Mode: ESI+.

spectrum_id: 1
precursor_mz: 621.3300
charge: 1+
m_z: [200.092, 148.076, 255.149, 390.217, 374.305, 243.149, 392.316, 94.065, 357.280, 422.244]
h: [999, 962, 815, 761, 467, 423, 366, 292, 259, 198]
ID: Fragments with one fitting formula: 94.065 C6H8N+. tR 3.1 min.

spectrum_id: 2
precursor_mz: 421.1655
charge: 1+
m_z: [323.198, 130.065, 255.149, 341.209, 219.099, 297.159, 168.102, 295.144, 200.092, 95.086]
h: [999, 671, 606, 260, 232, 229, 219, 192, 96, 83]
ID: C20H30NaO6S+; most likely C20H30O6S as [M+Na]+. No structure assigned. tR 3.3 min.

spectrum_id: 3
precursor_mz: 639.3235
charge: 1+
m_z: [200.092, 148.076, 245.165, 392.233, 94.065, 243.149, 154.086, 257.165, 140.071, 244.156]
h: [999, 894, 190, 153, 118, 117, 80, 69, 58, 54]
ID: Fragments with one fitting formula: 154.086 C8H12NO2+, 140.071 C7H10NO2+, 94.065 C6H8N+. tR 3.3 min.

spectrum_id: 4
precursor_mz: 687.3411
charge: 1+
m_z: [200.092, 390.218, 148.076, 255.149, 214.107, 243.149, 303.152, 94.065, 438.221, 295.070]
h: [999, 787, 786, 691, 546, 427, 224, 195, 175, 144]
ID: Fragments with one fitting formula: 94.065 C6H8N+. tR 3.1 min.

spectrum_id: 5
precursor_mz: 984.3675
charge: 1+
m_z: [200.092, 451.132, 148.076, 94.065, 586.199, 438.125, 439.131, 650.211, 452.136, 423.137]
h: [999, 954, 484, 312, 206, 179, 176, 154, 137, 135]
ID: Fragments with one fitting formula: 94.065 C6H8N+. tR 3.1 min.

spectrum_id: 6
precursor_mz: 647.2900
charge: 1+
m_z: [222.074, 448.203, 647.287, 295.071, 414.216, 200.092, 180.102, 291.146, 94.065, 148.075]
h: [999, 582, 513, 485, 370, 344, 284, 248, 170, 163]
assignment: ["C9H13NNaO4+", null, "C33H44N4NaO6S+ (precursor)", null, null, "C9H14NO4+", "C10H14NO2+", null, "C6H8N+", "C9H10NO+"]
ID: Best ion formula, uncertain: C33H44N4NaO6S+. This ion alone may not settle the call. (p = 0.75). tR 3.1 min.

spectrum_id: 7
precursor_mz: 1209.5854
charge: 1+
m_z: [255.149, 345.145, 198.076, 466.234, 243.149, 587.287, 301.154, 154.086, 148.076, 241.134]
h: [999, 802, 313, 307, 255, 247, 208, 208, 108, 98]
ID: Fragments with one fitting formula: 154.086 C8H12NO2+. tR 3.3 min.

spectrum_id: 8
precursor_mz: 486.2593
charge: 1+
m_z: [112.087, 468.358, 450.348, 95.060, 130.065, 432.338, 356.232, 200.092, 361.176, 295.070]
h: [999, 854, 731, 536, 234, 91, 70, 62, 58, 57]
assignment: ["C5H10N3+", null, null, "C5H7N2+", "C9H8N+", null, "C21H30N3O2+", "C9H14NO4+", "C19H25N2O5+", null]
ID: Best ion formula, uncertain: C26H36N3O6+. This spectrum alone may not be enough to confirm it. (p = 0.52). tR 3.1 min.

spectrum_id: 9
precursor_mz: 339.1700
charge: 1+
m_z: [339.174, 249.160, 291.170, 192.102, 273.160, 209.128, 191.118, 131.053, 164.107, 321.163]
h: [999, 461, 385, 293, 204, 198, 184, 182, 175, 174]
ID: Ranked ion formulas (unconfirmed): C20H23N2O3+ (score 0.64, explains 86%). The first would be C20H22N2O3 as [M+H]+. Assuming C20H23N2O3+: fragments: 273.160 C16H21N2O2+, 209.128 C11H17N2O2+, 192.102 C11H14NO2+, 191.118 C11H15N2O+, 164.107 C10H14NO+. tR 3.3 min.

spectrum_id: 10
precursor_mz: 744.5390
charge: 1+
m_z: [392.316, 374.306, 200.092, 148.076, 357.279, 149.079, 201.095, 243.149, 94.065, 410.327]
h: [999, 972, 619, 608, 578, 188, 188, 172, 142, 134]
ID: Fragments with one fitting formula: 94.065 C6H8N+. tR 3.2 min.

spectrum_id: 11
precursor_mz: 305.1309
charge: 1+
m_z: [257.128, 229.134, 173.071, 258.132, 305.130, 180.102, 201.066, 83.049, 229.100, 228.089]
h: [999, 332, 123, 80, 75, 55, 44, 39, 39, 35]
assignment: ["C15H17N2O2+ loss of CH4S", "C14H17N2O+ loss of C2H4OS", "C10H9N2O+", null, "C16H21N2O2S+ (precursor)", "C10H14NO2+", "C11H9N2O2+", null, null, null]
ID: Best ion formula, uncertain: C16H21N2O2S+. (p = 0.74). tR 3.2 min.

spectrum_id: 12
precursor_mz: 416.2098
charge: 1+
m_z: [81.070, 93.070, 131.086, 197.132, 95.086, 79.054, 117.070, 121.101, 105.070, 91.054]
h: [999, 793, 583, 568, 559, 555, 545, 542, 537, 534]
assignment: ["C6H9+", "C7H9+", "C10H11+", "C15H17+", "C7H11+", "C6H7+", "C9H9+", "C9H13+", "C8H9+", "C7H7+"]
ID: C20H34NO6S+; most likely C20H30O6S as [M+NH4]+. No structure assigned. This ion alone may not settle the call. (p = 0.84). tR 3.3 min.

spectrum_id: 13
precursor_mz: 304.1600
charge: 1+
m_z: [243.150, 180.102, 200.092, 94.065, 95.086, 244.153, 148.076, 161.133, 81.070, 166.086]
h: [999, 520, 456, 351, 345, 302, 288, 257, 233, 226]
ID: Fragments with one fitting formula: 95.086 C7H11+, 94.065 C6H8N+, 81.070 C6H9+. tR 3.1 min.

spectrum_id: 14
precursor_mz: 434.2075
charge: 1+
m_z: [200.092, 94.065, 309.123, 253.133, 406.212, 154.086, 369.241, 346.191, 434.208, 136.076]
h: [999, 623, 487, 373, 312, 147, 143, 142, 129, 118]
assignment: ["C9H14NO4+", "C6H8N+", "C18H17N2O3+", "C16H17N2O+", "C24H28N3O3+ loss of CO", "C8H12NO2+", null, "C22H24N3O+ loss of C3H4O3", "C25H28N3O4+ (precursor)", "C8H10NO+"]
ID: Best ion formula, uncertain: C25H28N3O4+. (p = 0.80). tR 3.2 min.

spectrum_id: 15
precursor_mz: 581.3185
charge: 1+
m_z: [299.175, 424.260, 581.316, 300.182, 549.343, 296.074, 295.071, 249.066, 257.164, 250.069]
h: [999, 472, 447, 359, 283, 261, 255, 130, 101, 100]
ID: Unassigned. tR 3.1 min.

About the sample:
Source given for the study: environmental samples
Mass spectrometer: Q Exactive
Preparation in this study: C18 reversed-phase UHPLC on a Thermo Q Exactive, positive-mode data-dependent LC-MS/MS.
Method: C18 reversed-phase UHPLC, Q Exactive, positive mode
Dataset: EMP 500 Metabolomics
